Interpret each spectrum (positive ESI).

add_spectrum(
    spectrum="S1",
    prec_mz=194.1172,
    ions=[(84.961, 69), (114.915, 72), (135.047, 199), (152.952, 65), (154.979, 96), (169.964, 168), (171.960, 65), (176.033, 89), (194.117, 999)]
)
Ion formula probably C11H16NO2+. RT 33 s.

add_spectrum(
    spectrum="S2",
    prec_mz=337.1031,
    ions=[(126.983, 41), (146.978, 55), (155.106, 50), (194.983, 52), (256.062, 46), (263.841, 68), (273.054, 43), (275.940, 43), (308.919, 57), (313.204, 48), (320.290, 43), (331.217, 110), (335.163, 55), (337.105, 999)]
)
The ion is C18H18NaO5+. This ion alone may not settle the call. RT 35 s.

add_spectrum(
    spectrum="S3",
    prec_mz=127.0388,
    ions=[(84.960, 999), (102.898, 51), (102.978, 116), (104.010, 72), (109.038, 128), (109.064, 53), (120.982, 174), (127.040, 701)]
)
Ion formula probably C6H7O3+. Some main peaks are unassigned, so the spectrum may be mixed. RT 38 s.

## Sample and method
Acquired on: impact
Study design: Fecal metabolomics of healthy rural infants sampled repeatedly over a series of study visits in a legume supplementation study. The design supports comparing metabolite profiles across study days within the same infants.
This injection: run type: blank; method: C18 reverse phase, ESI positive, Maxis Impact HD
Study: Malawi Legume Study
Accession: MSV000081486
